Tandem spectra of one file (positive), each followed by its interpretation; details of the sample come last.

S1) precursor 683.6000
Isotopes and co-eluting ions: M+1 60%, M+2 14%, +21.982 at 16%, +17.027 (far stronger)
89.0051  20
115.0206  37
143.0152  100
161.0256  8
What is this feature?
C42H83O4S+; most likely C42H82O4S as [M+H]+. No structure assigned. Observed at 878 s. CE 27.
Assigned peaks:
  m/z 161.0256 C6H9O3S+
  m/z 143.0152 C6H7O2S+
  m/z 115.0206 C5H7OS+
  m/z 89.0051 C3H5OS+
Possible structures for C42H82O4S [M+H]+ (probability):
  octadecyl 3-(3-octadecoxy-3-oxopropyl)sulfanylpropanoate, CCCCCCCCCCCCCCCCCCOC(=O)CCSCCC(=O)OCCCCCCCCCCCCCCCCCC, p=45%
  CC(C)CCCCCCCCCCCCCCCOC(=O)CCSCCC(=O)OCCCCCCCCCCCCCCCC(C)C, p=4%
  not listed, p=51%

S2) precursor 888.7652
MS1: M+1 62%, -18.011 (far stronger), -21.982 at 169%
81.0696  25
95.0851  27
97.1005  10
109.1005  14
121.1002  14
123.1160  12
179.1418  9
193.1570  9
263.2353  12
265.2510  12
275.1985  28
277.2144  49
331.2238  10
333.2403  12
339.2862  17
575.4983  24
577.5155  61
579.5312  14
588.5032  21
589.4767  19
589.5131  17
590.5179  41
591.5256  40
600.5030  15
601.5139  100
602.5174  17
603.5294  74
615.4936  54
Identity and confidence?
C55H102NO7+; most likely C55H98O7 as [M+NH4]+. No structure assigned. Class: Glycerolipids. Observed at 879 s. CE 27.
Assigned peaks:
  m/z 615.4936 C39H67O5+
  m/z 603.5294 C39H71O4+
  m/z 601.5139 C39H69O4+
  m/z 589.5131 C38H69O4+
  m/z 589.4767 C37H65O5+
  m/z 579.5312 C37H71O4+
  m/z 577.5155 C37H69O4+
  m/z 575.4983 C37H67O4+
  m/z 339.2862 C21H39O3+
  m/z 333.2403 C21H33O3+
  m/z 331.2238 C21H31O3+
  m/z 277.2144 C18H29O2+
  m/z 275.1985 C18H27O2+
  m/z 265.2510 C18H33O+
  m/z 263.2353 C18H31O+
  m/z 193.1570 C13H21O+
  m/z 179.1418 C12H19O+
  m/z 123.1160 C9H15+
  m/z 121.1002 C9H13+
  m/z 109.1005 C8H13+
  m/z 97.1005 C7H13+
  m/z 95.0851 C7H11+
  m/z 81.0696 C6H9+

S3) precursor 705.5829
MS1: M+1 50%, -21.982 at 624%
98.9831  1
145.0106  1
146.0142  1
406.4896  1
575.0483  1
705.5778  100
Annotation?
Tentative composition C42H82NaO4S+. Another ion of the same compound would help confirm this. Observed at 879 s. CE 27.

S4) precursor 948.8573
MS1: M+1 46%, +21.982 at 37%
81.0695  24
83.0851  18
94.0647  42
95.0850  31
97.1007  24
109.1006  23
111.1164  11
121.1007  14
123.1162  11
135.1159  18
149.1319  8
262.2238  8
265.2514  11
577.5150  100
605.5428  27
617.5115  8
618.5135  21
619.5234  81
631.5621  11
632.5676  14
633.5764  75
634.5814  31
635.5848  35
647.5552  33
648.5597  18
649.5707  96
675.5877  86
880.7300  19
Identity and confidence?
Tentative composition C59H114NO7+. Class: Glycerolipids. This scan alone may not settle the call. Observed at 880 s. CE 27.
Assigned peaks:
  m/z 675.5877 C43H79O5+
  m/z 649.5707 C41H77O5+
  m/z 647.5552 C41H75O5+
  m/z 633.5764 C41H77O4+
  m/z 632.5676 C41H76O4+•
  m/z 631.5621 C41H75O4+
  m/z 619.5234 C39H71O5+
  m/z 577.5150 C37H69O4+
  m/z 265.2514 C18H33O+
  m/z 149.1319 C11H17+
  m/z 135.1159 C10H15+
  m/z 123.1162 C9H15+
  m/z 121.1007 C9H13+
  m/z 111.1164 C8H15+
  m/z 109.1006 C8H13+
  m/z 97.1007 C7H13+
  m/z 95.0850 C7H11+
  m/z 83.0851 C6H11+
  m/z 81.0695 C6H9+

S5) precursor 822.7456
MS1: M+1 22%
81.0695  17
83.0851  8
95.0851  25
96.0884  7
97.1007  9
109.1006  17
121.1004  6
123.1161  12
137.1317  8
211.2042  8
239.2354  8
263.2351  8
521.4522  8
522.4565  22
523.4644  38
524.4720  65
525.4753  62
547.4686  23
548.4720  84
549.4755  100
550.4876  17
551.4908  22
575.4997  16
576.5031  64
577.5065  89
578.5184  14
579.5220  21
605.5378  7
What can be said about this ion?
Ion formula C51H98NO6+; adduct and structure open. The selected precursor is its M+2 isotope peak. Observed at 880 s. CE 27.

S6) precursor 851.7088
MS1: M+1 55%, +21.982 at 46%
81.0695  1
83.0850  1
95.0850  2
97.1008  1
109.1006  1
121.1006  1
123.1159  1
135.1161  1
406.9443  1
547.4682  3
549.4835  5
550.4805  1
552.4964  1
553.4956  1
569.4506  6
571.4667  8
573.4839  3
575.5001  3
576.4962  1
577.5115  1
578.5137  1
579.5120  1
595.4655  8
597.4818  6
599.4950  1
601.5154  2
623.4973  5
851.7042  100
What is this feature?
Tentative composition C53H96NaO6+. Observed at 881 s. CE 27.
Assigned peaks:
  m/z 851.7042 C53H96NaO6+ precursor
  m/z 623.4973 C39H68NaO4+
  m/z 599.4950 C37H68NaO4+
  m/z 595.4655 C37H64NaO4+
  m/z 579.5120 C40H67O2+
  m/z 577.5115 C35H70NaO4+
  m/z 553.4956 C38H65O2+
  m/z 135.1161 C10H15+
  m/z 123.1159 C9H15+
  m/z 121.1006 C9H13+
  m/z 109.1006 C8H13+
  m/z 97.1008 C7H13+
  m/z 95.0850 C7H11+
  m/z 83.0850 C6H11+
  m/z 81.0695 C6H9+

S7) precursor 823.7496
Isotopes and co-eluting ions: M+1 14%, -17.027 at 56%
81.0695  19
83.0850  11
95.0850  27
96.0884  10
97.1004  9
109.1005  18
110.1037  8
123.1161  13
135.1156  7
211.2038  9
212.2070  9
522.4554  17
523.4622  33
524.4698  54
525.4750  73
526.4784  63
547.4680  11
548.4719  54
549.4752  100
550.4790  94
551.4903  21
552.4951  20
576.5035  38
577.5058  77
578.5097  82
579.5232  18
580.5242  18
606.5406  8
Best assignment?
Tentative composition C50H99N2O6+. Observed at 881 s. CE 27.
Assigned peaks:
  m/z 606.5406 C38H72NO4+
  m/z 580.5242 C36H70NO4+
  m/z 578.5097 C36H68NO4+
  m/z 577.5058 C36H67NO4+•
  m/z 552.4951 C34H66NO4+
  m/z 550.4790 C34H64NO4+
  m/z 526.4784 C32H64NO4+
  m/z 211.2038 C14H27O+
  m/z 135.1156 C10H15+
  m/z 123.1161 C9H15+
  m/z 109.1005 C8H13+
  m/z 97.1004 C7H13+
  m/z 95.0850 C7H11+
  m/z 83.0850 C6H11+
  m/z 81.0695 C6H9+

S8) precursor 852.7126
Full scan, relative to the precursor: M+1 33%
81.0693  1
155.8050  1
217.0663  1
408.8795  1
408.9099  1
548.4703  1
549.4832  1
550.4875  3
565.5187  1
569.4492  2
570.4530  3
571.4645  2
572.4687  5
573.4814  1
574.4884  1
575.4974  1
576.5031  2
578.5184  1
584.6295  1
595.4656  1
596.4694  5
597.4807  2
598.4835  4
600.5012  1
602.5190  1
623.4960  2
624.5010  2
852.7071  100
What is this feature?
Tentative composition C53H96NaO6+. The selected precursor is its M+1 isotope peak. Observed at 882 s. CE 27.

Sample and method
Organism or sample type: Helicoverpa armigera
Instrument: Thermo Fusion Tribrid Orbitrap
Time: late response (48 h)
Treatment: artificial diet (control)
Material: whole larvae
Method: positive mode
Medium: artificial diet
This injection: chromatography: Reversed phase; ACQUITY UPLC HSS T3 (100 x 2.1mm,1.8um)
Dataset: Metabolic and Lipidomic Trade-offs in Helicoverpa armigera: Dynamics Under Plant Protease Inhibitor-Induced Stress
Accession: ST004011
